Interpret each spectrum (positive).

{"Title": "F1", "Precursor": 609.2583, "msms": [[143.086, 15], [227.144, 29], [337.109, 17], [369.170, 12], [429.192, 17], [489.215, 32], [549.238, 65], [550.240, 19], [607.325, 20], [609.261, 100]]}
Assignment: Likely formula C28H42O13 ([M+Na]+, ion C28H42NaO13+). A better scan would help confirm this. Retention 5.3 min.
Peak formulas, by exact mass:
m/z 609.261 C28H42NaO13+ (precursor)
m/z 429.192 C22H30NaO7+ loss of C6H12O6
m/z 369.170 C20H26NaO5+
m/z 337.109 C11H22NaO10+
m/z 143.086 C11H11+

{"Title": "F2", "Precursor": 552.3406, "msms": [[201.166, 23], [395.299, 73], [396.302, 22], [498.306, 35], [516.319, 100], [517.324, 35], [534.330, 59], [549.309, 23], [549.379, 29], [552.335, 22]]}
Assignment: Ion formula probably C30H50NO6S+. A better scan would help confirm this. Retention 5.2 min.
Peak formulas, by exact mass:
m/z 552.335 C30H50NO6S+ (precursor)
m/z 534.330 C30H48NO5S+ loss of H2O
m/z 516.319 C30H46NO4S+ loss of 2 H2O
m/z 498.306 C30H44NO3S+ loss of 3 H2O

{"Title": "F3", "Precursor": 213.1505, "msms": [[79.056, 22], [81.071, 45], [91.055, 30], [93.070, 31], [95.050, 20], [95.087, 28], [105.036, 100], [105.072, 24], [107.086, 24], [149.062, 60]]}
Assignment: The ion is C12H21O3+. Retention 4.7 min.
Peak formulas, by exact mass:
m/z 107.086 C8H11+ loss of C4H10O3
m/z 105.072 C8H9+ loss of C4H12O3
m/z 95.087 C7H11+ loss of C5H10O3
m/z 95.050 C6H7O+ loss of C6H14O2
m/z 93.070 C7H9+ loss of C5H12O3
m/z 91.055 C7H7+ loss of C5H14O3
m/z 81.071 C6H9+ loss of C6H12O3
m/z 79.056 C6H7+ loss of C6H14O3

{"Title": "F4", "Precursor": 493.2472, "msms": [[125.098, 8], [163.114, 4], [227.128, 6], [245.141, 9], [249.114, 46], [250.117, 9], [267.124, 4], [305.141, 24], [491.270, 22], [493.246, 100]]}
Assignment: Likely formula C24H38O9 ([M+Na]+, ion C24H38NaO9+). Retention 5.3 min.
Peak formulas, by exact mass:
m/z 493.246 C24H38NaO9+ (precursor)
m/z 245.141 C12H21O5+
m/z 163.114 C11H15O+
m/z 125.098 C8H13O+

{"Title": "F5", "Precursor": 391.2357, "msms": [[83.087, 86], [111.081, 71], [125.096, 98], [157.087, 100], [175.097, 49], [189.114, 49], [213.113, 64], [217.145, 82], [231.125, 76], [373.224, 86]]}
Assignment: Ion formula probably C19H35O8+. Retention 4.4 min.
Peak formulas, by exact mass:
m/z 373.224 C19H33O7+ loss of H2O
m/z 231.125 C11H19O5+ loss of C8H16O3
m/z 217.145 C11H21O4+ loss of C8H14O4
m/z 213.113 C11H17O4+ loss of C8H18O4
m/z 189.114 C9H17O4+
m/z 175.097 C8H15O4+
m/z 157.087 C8H13O3+
m/z 125.096 C8H13O+
m/z 111.081 C7H11O+
m/z 83.087 C6H11+

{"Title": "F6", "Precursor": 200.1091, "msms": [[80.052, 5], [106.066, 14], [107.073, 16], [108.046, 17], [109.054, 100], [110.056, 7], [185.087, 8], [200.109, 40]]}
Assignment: Tentatively 3-(4-methylanilino)phenol, Cc1ccc(Nc2cccc(O)c2)cc1 or a related isomer (C13H13NO, [M+H]+). Retention 5.1 min.
Peak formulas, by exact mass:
m/z 200.109 C13H14NO+ (precursor)
m/z 108.046 C6H6NO+ loss of C7H8
m/z 106.066 C7H8N+ loss of C6H6O

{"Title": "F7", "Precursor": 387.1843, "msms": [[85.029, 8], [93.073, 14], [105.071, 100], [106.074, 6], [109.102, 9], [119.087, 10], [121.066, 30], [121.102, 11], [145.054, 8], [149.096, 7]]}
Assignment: Likely formula C22H26O6 ([M+H]+, ion C22H27O6+). Retention 5.3 min.
Chance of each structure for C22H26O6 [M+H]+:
Cc1ccc(C2OC3COC(c4ccc(C)cc4)OC3C(C(O)CO)O2)cc1, p=0.48
Cc1ccccc1C1OC2COC(c3ccccc3C)OC2C(C(O)CO)O1, p=0.04
Cc1ccc(COC2OC3COC(c4ccc(C)cc4)OC3C(O)C2O)cc1, p=0.04
Cc1ccc(C2OCC(C(O)C(O)C3COC(c4ccc(C)cc4)O3)O2)cc1, p=0.04
Cc1ccc(C2OCC(C3OC(c4ccc(C)cc4)OC3C(O)CO)O2)cc1, p=0.03
not listed, p=0.37
Peak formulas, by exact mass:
m/z 149.096 C10H13O+
m/z 121.102 C9H13+
m/z 121.066 C8H9O+
m/z 119.087 C9H11+
m/z 109.102 C8H13+
m/z 105.071 C8H9+
m/z 85.029 C4H5O2+

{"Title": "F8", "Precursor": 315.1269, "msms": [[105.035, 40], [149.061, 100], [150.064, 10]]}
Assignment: Likely Diethylene glycol dibenzoate, O=C(OCCOCCOC(=O)c1ccccc1)c1ccccc1 or a close isomer (C18H18O5, [M+H]+). Retention 4.5 min.
Chance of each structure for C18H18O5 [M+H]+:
Diethylene glycol dibenzoate, O=C(OCCOCCOC(=O)c1ccccc1)c1ccccc1, p=0.48
not listed, p=0.52
Peak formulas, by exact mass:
m/z 149.061 C9H9O2+ loss of C9H10O3
m/z 105.035 C7H5O+

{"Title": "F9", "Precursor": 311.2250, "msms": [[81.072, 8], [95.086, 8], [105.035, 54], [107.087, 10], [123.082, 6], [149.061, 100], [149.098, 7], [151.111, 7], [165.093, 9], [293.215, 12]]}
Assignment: Ion formula probably C18H31O4+. Retention 5.0 min.
Peak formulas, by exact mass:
m/z 293.215 C18H29O3+ loss of H2O
m/z 165.093 C10H13O2+ loss of C8H18O2
m/z 151.111 C10H15O+ loss of C8H16O3
m/z 149.098 C10H13O+ loss of C8H18O3
m/z 149.061 C9H9O2+ loss of C9H22O2
m/z 123.082 C8H11O+ loss of C10H20O3
m/z 107.087 C8H11+
m/z 105.035 C7H5O+
m/z 95.086 C7H11+
m/z 81.072 C6H9+

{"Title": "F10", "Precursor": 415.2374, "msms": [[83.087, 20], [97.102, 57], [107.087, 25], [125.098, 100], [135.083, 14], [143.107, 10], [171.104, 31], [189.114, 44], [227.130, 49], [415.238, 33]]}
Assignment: Ion formula probably C21H35O8+. Retention 4.9 min.
Peak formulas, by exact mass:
m/z 415.238 C21H35O8+ (precursor)
m/z 227.130 C12H19O4+ loss of C9H16O4
m/z 189.114 C9H17O4+
m/z 171.104 C9H15O3+
m/z 143.107 C8H15O2+
m/z 135.083 C9H11O+
m/z 125.098 C8H13O+
m/z 107.087 C8H11+
m/z 97.102 C7H13+
m/z 83.087 C6H11+

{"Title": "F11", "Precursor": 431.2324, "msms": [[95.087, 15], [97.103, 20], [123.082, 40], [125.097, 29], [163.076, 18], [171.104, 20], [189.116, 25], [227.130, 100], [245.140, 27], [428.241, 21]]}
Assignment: Ion formula probably C21H35O9+. Retention 4.7 min.
Peak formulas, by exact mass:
m/z 245.140 C12H21O5+ loss of C9H14O4
m/z 227.130 C12H19O4+
m/z 163.076 C10H11O2+
m/z 125.097 C8H13O+
m/z 123.082 C8H11O+
m/z 97.103 C7H13+
m/z 95.087 C7H11+

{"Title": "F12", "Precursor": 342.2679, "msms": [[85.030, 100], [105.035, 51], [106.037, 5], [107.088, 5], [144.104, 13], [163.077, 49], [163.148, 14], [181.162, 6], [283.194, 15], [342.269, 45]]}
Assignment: Tentatively the lipid CAR 12:1 (C19H36NO4, [M]+). Retention 5.3 min.
Peak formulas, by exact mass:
m/z 342.269 C19H36NO4+ (precursor)
m/z 283.194 C16H27O4+ loss of C3H9N
m/z 163.148 C12H19+ loss of C7H17NO4
m/z 163.077 C10H11O2+ loss of C9H25NO2
m/z 144.104 C7H14NO2+ loss of C12H22O2
m/z 105.035 C7H5O+
m/z 85.030 C4H5O2+

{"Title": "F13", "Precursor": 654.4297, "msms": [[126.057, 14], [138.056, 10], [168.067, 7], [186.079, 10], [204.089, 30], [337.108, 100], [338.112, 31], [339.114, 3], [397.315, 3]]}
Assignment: Likely formula C35H59NO10 ([M+H]+, ion C35H60NO10+). A better scan would help confirm this. Retention 5.1 min.
Chance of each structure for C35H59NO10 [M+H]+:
CC(=O)NC1C(OC2CC3CC(O)CCC3(C)C3CC(O)C4(C)C(C(C)CCCC(C)C(=O)O)CCC4C23)OC(CO)C(O)C1O (in silico), p=0.06
CC(=O)NC1C(OC2CCC3(C)C(C2)CC(O)C2C3CC(O)C3(C)C(C(C)CCCC(C)C(=O)O)CCC23)OC(CO)C(O)C1O (in silico), p=0.04
CC(=O)NC1C(OC2CC3C(C(O)CC4CC(O)CCC43C)C3CCC(C(C)CCCC(C)C(=O)O)C23C)OC(CO)C(O)C1O (in silico), p=0.04
not listed, p=0.86
Peak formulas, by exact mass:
m/z 337.108 C20H17O5+
m/z 204.089 C8H14NO5+
m/z 168.067 C8H10NO3+
m/z 138.056 C7H8NO2+
m/z 126.057 C6H8NO2+

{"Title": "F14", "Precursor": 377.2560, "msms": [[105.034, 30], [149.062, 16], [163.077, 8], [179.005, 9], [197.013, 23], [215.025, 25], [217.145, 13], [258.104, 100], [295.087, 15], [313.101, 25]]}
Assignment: Ion formula probably C19H37O7+. A better scan would help confirm this. Much of the strong signal is not assigned to this ion. Retention 4.5 min.

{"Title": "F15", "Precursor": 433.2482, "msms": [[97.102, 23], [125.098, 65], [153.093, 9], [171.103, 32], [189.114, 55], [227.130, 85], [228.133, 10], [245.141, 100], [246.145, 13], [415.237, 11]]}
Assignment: Probably not a sample metabolite as such: magnesium adduct ion, MgC18H39N3O5S+. Retention 4.8 min.

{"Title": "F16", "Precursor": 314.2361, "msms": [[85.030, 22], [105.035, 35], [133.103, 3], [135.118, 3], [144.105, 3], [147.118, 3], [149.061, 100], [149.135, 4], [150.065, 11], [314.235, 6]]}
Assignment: Ion formula probably C17H32NO4+. A better scan would help confirm this. Retention 4.7 min.
Peak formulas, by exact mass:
m/z 314.235 C17H32NO4+ (precursor)
m/z 149.061 C9H9O2+ loss of C8H23NO2
m/z 105.035 C7H5O+
m/z 85.030 C4H5O2+

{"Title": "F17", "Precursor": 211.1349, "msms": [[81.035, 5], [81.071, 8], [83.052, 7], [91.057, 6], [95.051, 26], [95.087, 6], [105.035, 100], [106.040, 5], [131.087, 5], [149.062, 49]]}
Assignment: Likely formula C12H18O3 ([M+H]+, ion C12H19O3+). Retention 5.0 min.
Peak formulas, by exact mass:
m/z 149.062 C9H9O2+ loss of C3H10O
m/z 131.087 C10H11+ loss of C2H8O3
m/z 105.035 C7H5O+ loss of C5H14O2
m/z 95.087 C7H11+ loss of C5H8O3
m/z 95.051 C6H7O+ loss of C6H12O2
m/z 81.071 C6H9+ loss of C6H10O3
m/z 81.035 C5H5O+ loss of C7H14O2

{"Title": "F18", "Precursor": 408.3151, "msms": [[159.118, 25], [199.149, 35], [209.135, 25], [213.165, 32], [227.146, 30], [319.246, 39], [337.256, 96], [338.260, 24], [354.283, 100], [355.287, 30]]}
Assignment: Likely formula C24H41NO4 ([M+H]+, ion C24H42NO4+). Retention 4.8 min.
Chance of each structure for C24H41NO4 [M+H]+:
CC(CCC(N)=O)C1CCC2C3C(O)CC4CC(O)CCC4(C)C3CC(O)C12C, p=0.45
CC(CCC(=O)O)C1CCC2C3C(O)CC4CC(N)CCC4(C)C3CC(O)C12C, p=0.05
not listed, p=0.50
Peak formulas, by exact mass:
m/z 354.283 C24H36NO+ loss of 3 H2O
m/z 337.256 C24H33O+ loss of H9NO3
m/z 319.246 C24H31+ loss of H11NO4
m/z 213.165 C16H21+ loss of C8H21NO4
m/z 209.135 C16H17+ loss of C8H25NO4
m/z 199.149 C15H19+
m/z 159.118 C12H15+

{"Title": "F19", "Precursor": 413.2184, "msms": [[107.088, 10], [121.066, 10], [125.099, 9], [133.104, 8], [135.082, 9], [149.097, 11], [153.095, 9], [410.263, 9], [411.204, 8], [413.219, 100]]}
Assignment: Ion formula probably C21H33O8+. A better scan would help confirm this. Retention 4.4 min.
Peak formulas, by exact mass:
m/z 413.219 C21H33O8+ (precursor)
m/z 149.097 C10H13O+
m/z 135.082 C9H11O+
m/z 121.066 C8H9O+

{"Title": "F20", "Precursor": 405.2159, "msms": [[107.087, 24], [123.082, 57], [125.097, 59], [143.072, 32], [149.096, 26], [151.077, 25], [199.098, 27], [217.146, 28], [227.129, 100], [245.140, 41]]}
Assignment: Ion formula probably C19H33O9+. Retention 4.4 min.
Peak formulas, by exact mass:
m/z 245.140 C12H21O5+ loss of C7H12O4
m/z 227.129 C12H19O4+ loss of C7H14O5
m/z 217.146 C11H21O4+ loss of C8H12O5
m/z 199.098 C10H15O4+
m/z 151.077 C9H11O2+
m/z 149.096 C10H13O+
m/z 143.072 C7H11O3+
m/z 125.097 C8H13O+
m/z 123.082 C8H11O+
m/z 107.087 C8H11+

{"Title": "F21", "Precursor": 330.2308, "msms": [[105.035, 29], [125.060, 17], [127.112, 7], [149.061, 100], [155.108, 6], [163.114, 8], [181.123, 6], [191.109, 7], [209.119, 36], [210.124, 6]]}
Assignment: Likely formula C17H28O5 ([M+NH4]+, ion C17H32NO5+). A better scan would help confirm this. Retention 4.4 min.
Peak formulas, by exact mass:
m/z 181.123 C11H17O2+ loss of C6H15NO3
m/z 155.108 C9H15O2+ loss of C8H17NO3
m/z 149.061 C9H9O2+ loss of C8H23NO3
m/z 127.112 C8H15O+
m/z 125.060 C7H9O2+
m/z 105.035 C7H5O+

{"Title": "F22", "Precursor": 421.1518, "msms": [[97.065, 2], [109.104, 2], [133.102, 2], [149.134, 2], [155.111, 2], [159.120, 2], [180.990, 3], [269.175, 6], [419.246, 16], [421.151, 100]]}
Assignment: Ion formula probably C19H26NaO9+. A better scan would help confirm this. Retention 4.5 min.

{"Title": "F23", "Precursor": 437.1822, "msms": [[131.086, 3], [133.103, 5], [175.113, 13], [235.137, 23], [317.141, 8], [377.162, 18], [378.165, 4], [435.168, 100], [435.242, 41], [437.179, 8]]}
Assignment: Ion formula probably C20H30NaO9+. A better scan would help confirm this. Much of the strong signal is not assigned to this ion. Retention 4.8 min.

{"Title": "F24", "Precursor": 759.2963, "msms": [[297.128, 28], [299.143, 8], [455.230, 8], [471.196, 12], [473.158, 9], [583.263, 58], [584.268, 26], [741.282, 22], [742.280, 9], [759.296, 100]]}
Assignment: Likely formula C39H42N4O12 ([M+H]+, ion C39H43N4O12+). Class: Tetrapyrroles and derivatives. Retention 4.9 min.
Peak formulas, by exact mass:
m/z 759.296 C39H43N4O12+ (precursor)
m/z 741.282 C39H41N4O11+ loss of H2O

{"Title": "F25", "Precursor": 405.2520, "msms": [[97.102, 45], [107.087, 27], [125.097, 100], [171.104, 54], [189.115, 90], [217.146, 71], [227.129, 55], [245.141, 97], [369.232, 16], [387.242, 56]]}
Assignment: Ion formula probably C20H37O8+. Retention 4.7 min.
Peak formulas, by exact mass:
m/z 387.242 C20H35O7+ loss of H2O
m/z 369.232 C20H33O6+ loss of 2 H2O
m/z 245.141 C12H21O5+ loss of C8H16O3
m/z 227.129 C12H19O4+ loss of C8H18O4
m/z 217.146 C11H21O4+ loss of C9H16O4
m/z 189.115 C9H17O4+
m/z 171.104 C9H15O3+
m/z 125.097 C8H13O+
m/z 107.087 C8H11+
m/z 97.102 C7H13+

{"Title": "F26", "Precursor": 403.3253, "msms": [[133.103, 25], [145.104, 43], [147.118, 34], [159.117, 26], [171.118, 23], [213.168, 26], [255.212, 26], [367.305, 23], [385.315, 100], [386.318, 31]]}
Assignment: Tentatively CC(CCC(O)CCO)C1CCC2C3C(O)CC4CC(O)CCC4(C)C3CC(O)C12C or a related isomer (C26H46O5, [M+H-2H2O]+). Class: Steroids and steroid derivatives. Retention 5.2 min.
Peak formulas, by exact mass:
m/z 385.315 C26H41O2+ loss of H2O
m/z 367.305 C26H39O+ loss of 2 H2O
m/z 255.212 C19H27+ loss of C7H16O3
m/z 171.118 C13H15+
m/z 159.117 C12H15+
m/z 147.118 C11H15+
m/z 145.104 C11H13+
m/z 133.103 C10H13+

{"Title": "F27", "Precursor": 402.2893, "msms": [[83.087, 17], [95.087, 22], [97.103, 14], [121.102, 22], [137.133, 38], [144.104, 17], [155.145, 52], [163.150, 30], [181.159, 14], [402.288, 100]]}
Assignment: Likely formula C21H39NO6 ([M+H]+, ion C21H40NO6+). A better scan would help confirm this. Retention 4.6 min.
Peak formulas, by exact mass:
m/z 402.288 C21H40NO6+ (precursor)
m/z 181.159 C12H21O+
m/z 163.150 C12H19+
m/z 155.145 C10H19O+
m/z 144.104 C7H14NO2+
m/z 137.133 C10H17+
m/z 121.102 C9H13+
m/z 97.103 C7H13+
m/z 95.087 C7H11+
m/z 83.087 C6H11+

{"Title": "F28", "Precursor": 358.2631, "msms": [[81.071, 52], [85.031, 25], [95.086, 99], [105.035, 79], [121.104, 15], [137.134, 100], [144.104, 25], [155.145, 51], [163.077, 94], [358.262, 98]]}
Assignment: Likely formula C19H35NO5 ([M+H]+, ion C19H36NO5+). Retention 4.7 min.
Peak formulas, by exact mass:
m/z 358.262 C19H36NO5+ (precursor)
m/z 163.077 C10H11O2+ loss of C9H25NO3
m/z 155.145 C10H19O+
m/z 144.104 C7H14NO2+
m/z 137.134 C10H17+
m/z 121.104 C9H13+
m/z 105.035 C7H5O+
m/z 95.086 C7H11+
m/z 81.071 C6H9+

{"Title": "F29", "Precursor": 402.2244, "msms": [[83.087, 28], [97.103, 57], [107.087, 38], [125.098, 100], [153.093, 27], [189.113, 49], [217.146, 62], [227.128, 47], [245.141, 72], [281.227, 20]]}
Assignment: Small ions: 107.087 C8H11+, 97.103 C7H13+, 83.087 C6H11+. Ranked ion formulas (unconfirmed): C18H32N3O7+ (score 0.12, explains 86%). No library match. Retention 4.7 min.

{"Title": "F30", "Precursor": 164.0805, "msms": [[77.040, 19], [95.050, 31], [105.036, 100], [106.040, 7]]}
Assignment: The ion is C10H11O2+. The selected precursor is its M+1 isotope peak. Retention 4.5 min.

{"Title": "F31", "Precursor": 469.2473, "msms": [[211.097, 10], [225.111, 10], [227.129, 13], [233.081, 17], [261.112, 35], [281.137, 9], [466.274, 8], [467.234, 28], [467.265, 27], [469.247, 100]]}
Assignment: Formula: undetermined. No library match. Retention 5.1 min.

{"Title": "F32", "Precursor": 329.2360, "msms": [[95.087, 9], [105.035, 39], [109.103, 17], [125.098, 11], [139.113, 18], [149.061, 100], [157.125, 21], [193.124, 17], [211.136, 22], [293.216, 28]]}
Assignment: Tentatively the lipid FA 18:2;O3 (C18H32O5, [M+H]+). Retention 5.0 min.
Peak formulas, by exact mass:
m/z 211.136 C12H19O3+ loss of C6H14O2
m/z 157.125 C9H17O2+ loss of C9H16O3
m/z 149.061 C9H9O2+ loss of C9H24O3
m/z 139.113 C9H15O+ loss of C9H18O4
m/z 125.098 C8H13O+
m/z 109.103 C8H13+
m/z 105.035 C7H5O+
m/z 95.087 C7H11+

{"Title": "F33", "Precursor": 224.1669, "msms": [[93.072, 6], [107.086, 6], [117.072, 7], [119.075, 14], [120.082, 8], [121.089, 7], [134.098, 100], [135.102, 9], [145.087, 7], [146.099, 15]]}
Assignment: Likely formula C13H21NO2 ([M+H]+, ion C13H22NO2+). A better scan would help confirm this. Retention 4.6 min.
Peak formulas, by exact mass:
m/z 134.098 C9H12N+ loss of C4H10O2
m/z 120.082 C8H10N+ loss of C5H12O2
m/z 107.086 C8H11+ loss of C5H11NO2
m/z 93.072 C7H9+ loss of C6H13NO2

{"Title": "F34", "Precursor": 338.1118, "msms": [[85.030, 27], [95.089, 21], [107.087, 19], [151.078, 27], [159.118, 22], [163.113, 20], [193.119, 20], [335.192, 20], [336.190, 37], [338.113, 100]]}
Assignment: Ion formula probably C18H18NaO5+. The selected precursor is its M+1 isotope peak. Retention 5.0 min.

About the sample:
Source: Homo sapiens
Acquired on: maXis
Preparation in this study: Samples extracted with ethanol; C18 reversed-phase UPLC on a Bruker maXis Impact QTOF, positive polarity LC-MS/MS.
Material: feces
Method: C18 RP-UPLC maXis Impact positive mode
Clinical group: healthy late preterm infant
